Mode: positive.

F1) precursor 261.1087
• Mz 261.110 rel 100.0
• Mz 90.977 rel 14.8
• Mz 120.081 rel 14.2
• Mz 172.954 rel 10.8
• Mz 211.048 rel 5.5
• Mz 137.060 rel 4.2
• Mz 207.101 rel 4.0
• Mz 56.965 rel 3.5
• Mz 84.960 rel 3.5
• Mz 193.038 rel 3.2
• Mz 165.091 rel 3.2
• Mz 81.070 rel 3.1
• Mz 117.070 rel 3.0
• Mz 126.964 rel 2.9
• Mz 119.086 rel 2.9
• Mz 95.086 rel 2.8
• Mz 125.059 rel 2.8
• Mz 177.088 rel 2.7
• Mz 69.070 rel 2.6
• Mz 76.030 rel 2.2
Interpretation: Fragments with one fitting formula: 119.086 C9H11+, 117.070 C9H9+, 95.086 C7H11+, 81.070 C6H9+, 69.070 C5H9+. Retention time: 3.8 min.

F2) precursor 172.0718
• Mz 128.046 rel 100.0 ann C4H6N3O2+ loss of C2H4O
• Mz 150.016 rel 35.6
• Mz 172.072 rel 31.2 ann C6H10N3O3+ precursor
• Mz 105.034 rel 27.1
• Mz 122.019 rel 24.5
• Mz 97.065 rel 12.8
• Mz 89.071 rel 12.3 ann C3H9N2O+ loss of C3HNO2
• Mz 72.045 rel 9.9 ann C3H6NO+
• Mz 55.055 rel 8.3 ann C4H7+
• Mz 132.004 rel 7.9
• Mz 69.070 rel 7.4 ann C5H9+
• Mz 148.977 rel 6.9
• Mz 168.018 rel 6.8
• Mz 88.953 rel 6.6
• Mz 56.965 rel 6.1
• Mz 126.092 rel 6.0
• Mz 83.086 rel 5.9
• Mz 55.018 rel 5.5 ann C3H3O+
• Mz 97.101 rel 5.2
• Mz 84.045 rel 4.7 ann C4H6NO+ loss of C2H4N2O2
• Mz 100.076 rel 4.7 ann C5H10NO+ loss of CN2O2
• Mz 154.086 rel 4.4
Interpretation: Tentatively Metronidazole, Cc1ncc([N+](=O)[O-])n1CCO (C6H9N3O3, [M+H]+). Confidence 0.65. Retention time: 4.0 min.
Ranked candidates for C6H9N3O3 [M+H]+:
Metronidazole, Cc1ncc([N+](=O)[O-])n1CCO, p=65%
something else, p=35%

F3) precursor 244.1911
• Mz 226.180 rel 100.0 ann C13H24NO2+ loss of H2O
• Mz 180.175 rel 34.0 ann C12H22N+ loss of CH2O2 + H2O
• Mz 170.060 rel 32.2
• Mz 130.050 rel 20.9 ann C5H8NO3+
• Mz 81.070 rel 15.7 ann C6H9+
• Mz 163.149 rel 14.7 ann C12H19+ loss of CH7NO3
• Mz 105.033 rel 13.6 ann C7H5O+
• Mz 95.086 rel 11.7 ann C7H11+
• Mz 97.065 rel 10.1 ann C6H9O+
• Mz 107.086 rel 9.6 ann C8H11+
• Mz 83.086 rel 9.3 ann C6H11+
• Mz 121.101 rel 9.1 ann C9H13+
• Mz 120.081 rel 8.6 ann C8H10N+
• Mz 69.070 rel 8.2 ann C5H9+
• Mz 131.086 rel 8.1 ann C10H11+
• Mz 191.106 rel 7.3
• Mz 91.054 rel 6.4 ann C7H7+
• Mz 163.112 rel 4.4 ann C11H15O+ loss of C2H11NO2
• Mz 70.066 rel 4.4 ann C4H8N+
• Mz 227.185 rel 4.1
• Mz 67.055 rel 3.8
• Mz 209.117 rel 3.8
Interpretation: Ion C13H26NO3+, likely [M+H]+ of C13H25NO3; structure open. Confidence 0.84. Retention time: 3.7 min.

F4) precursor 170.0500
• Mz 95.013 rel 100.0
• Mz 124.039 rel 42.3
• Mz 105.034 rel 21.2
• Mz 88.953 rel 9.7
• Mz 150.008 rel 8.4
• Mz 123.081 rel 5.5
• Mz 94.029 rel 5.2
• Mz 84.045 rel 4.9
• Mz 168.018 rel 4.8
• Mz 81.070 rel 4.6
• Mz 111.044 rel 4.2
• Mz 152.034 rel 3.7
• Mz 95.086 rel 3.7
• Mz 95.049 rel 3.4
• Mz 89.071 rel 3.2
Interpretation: Fragments with one fitting formula: 123.081 C8H11O+, 94.029 C5H4NO+. Retention time: 4.1 min.

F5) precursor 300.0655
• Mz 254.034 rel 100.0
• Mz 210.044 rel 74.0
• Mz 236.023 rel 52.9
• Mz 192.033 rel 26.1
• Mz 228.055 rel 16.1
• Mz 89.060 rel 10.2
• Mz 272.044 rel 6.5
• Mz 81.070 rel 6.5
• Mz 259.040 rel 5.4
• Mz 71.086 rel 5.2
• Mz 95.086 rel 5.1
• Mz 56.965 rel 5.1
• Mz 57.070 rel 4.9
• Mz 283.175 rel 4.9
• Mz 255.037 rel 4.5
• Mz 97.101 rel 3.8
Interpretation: Fragments with one fitting formula: 95.086 C7H11+, 89.060 C4H9O2+, 81.070 C6H9+, 71.086 C5H11+. Retention time: 3.9 min.

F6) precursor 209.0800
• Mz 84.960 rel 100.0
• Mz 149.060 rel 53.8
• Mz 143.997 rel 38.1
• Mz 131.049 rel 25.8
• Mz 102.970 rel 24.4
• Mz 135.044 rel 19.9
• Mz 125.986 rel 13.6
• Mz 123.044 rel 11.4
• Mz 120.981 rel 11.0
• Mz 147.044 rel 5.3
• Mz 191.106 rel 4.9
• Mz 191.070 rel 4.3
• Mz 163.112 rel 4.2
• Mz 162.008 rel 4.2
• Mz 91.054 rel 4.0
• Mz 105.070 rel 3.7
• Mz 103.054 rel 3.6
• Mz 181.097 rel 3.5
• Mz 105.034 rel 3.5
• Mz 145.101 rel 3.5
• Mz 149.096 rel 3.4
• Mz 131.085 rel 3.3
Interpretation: Best ion formula, uncertain: C11H13O4+. The call may need more than this one scan. Some main peaks are unassigned, so the spectrum may be mixed. Retention time: 4.0 min.

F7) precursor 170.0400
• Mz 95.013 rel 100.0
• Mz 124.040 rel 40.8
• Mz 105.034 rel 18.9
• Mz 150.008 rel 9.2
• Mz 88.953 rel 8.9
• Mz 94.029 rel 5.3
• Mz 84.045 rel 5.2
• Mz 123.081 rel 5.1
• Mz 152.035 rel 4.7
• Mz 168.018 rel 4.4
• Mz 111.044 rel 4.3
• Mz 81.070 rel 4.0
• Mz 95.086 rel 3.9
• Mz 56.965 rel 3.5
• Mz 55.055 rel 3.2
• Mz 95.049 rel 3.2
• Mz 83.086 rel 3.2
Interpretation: Fragments with one fitting formula: 95.013 C5H3O2+, 94.029 C5H4NO+, 84.045 C4H6NO+. Retention time: 4.3 min.

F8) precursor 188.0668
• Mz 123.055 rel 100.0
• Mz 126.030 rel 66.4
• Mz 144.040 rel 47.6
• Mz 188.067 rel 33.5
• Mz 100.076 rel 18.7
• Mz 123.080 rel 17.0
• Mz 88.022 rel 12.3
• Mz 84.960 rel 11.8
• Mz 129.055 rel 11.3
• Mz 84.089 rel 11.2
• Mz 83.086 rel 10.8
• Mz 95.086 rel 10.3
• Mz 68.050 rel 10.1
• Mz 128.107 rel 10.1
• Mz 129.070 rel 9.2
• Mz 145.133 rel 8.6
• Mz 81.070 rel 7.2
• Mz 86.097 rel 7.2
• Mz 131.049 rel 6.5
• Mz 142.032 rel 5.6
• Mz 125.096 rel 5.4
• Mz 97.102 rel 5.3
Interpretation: Composition C6H10N3O4+; not identified further. Retention time: 4.0 min.

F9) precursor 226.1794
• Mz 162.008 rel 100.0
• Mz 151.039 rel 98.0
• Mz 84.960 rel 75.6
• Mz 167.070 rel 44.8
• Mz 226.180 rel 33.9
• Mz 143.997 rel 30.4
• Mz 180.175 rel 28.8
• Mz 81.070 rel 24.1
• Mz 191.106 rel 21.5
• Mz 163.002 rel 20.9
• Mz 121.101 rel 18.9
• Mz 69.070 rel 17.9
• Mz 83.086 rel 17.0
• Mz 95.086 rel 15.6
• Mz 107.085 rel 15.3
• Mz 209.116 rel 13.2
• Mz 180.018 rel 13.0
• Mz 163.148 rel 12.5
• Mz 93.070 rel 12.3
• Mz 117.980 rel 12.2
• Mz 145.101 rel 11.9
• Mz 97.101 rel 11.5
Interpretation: Best ion formula, uncertain: C13H24NO2+. This scan alone may not settle the call. Some main peaks are unassigned, so the spectrum may be mixed. Retention time: 3.7 min.

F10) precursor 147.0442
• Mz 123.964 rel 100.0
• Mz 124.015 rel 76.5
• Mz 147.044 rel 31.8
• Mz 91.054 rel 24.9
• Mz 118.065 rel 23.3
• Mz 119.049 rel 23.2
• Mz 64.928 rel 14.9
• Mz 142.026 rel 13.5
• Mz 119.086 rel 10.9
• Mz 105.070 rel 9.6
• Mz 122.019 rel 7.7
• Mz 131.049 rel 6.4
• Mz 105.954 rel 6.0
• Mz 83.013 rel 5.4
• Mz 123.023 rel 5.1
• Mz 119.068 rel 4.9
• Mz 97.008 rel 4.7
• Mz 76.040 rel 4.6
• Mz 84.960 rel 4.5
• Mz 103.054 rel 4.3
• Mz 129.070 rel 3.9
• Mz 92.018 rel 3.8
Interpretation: Composition C9H7O2+; not identified further. Some main peaks are unassigned, so the spectrum may be mixed. Retention time: 3.8 min.

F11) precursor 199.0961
• Mz 74.097 rel 100.0
• Mz 135.081 rel 89.3 ann C9H11O+ loss of CH2O2 + H2O
• Mz 93.070 rel 55.9 ann C7H9+
• Mz 125.003 rel 50.0
• Mz 163.075 rel 49.2 ann C10H11O2+ loss of 2 H2O
• Mz 146.962 rel 47.4
• Mz 128.951 rel 46.7
• Mz 153.091 rel 37.9 ann C9H13O2+ loss of CH2O2
• Mz 181.086 rel 32.4 ann C10H13O3+ loss of H2O
• Mz 100.076 rel 31.0
• Mz 140.047 rel 29.0 ann C7H8O3+•
• Mz 107.085 rel 25.5 ann C8H11+ loss of C2H4O4
• Mz 97.101 rel 24.4 ann C7H13+
• Mz 117.070 rel 22.7 ann C9H9+ loss of CH6O4
• Mz 91.054 rel 21.9 ann C7H7+
• Mz 158.004 rel 19.4
• Mz 158.962 rel 18.8
• Mz 76.040 rel 18.8
• Mz 79.054 rel 18.5 ann C6H7+
• Mz 125.096 rel 18.2 ann C8H13O+ loss of C2H2O3
• Mz 153.956 rel 18.0
• Mz 55.055 rel 17.1 ann C4H7+
Interpretation: Ion C10H15O4+, likely [M+H]+ of C10H14O4; structure open. Confidence 0.87. Retention time: 4.0 min.

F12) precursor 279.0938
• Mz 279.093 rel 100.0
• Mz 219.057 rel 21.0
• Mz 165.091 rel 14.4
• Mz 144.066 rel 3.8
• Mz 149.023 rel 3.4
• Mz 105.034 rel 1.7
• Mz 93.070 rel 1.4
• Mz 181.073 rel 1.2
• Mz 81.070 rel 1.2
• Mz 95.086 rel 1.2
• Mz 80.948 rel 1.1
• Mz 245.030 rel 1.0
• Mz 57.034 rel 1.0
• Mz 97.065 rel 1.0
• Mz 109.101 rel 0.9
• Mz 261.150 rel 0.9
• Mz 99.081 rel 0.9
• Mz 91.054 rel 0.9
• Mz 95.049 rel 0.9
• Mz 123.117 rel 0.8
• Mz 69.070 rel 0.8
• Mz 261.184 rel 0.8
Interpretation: Best ion formula, uncertain: C18H16OP+. This scan alone may not settle the call. Retention time: 4.2 min.

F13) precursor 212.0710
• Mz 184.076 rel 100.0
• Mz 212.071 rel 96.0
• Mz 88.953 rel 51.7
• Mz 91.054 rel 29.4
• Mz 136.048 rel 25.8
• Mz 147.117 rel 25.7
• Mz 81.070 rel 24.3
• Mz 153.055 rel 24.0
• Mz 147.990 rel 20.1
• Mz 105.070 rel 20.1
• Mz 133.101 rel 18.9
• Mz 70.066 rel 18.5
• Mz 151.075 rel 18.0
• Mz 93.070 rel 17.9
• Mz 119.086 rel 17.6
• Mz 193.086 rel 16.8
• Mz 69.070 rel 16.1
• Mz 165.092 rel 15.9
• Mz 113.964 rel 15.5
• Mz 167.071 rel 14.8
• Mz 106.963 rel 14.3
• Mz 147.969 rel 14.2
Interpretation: Precursor loses CO to 184.076. Fragments with one fitting formula: 133.101 C10H13+, 91.054 C7H7+, 70.066 C4H8N+. Retention time: 3.8 min.

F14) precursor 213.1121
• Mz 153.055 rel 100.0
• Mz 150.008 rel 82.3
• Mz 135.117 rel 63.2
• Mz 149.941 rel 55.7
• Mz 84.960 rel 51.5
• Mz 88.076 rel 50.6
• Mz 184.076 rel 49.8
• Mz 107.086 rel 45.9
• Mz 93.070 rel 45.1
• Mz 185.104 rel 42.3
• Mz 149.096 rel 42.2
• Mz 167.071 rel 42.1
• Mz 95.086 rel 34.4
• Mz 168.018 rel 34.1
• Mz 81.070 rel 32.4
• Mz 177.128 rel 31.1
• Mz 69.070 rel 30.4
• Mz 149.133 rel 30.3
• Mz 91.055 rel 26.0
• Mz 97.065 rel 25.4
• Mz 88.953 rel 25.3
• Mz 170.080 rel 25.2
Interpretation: Precursor loses C2H6O to 167.071, CH2O2 + H2O to 149.096, C5H8O4 to 81.070. Fragments with one fitting formula: 153.055 C8H9O3+, 149.096 C10H13O+, 135.117 C10H15+, 107.086 C8H11+, 97.065 C6H9O+, 95.086 C7H11+, 93.070 C7H9+, 91.055 C7H7+, 88.076 C4H10NO+, 81.070 C6H9+, 69.070 C5H9+. Retention time: 3.9 min.

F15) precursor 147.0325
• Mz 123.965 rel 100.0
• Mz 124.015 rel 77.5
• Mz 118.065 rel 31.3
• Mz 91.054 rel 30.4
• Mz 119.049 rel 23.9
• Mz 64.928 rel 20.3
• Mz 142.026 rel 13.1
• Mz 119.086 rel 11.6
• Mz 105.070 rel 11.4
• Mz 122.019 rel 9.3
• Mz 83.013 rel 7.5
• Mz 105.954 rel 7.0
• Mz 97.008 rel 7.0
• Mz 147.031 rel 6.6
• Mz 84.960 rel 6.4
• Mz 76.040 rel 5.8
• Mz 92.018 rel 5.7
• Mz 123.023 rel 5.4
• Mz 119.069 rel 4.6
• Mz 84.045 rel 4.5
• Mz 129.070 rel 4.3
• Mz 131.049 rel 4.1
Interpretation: No confident match or formula. Retention time: 3.9 min.

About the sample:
Acquired on: Q Exactive
Study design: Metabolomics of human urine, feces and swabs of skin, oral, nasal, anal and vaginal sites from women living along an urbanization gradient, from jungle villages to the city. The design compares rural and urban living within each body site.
Run details: run type: blank; method: C18 positive ESI, Q Exactive
Dataset: Amerindians UrbanizationGradient
Tags: feces, urine, skin, urban
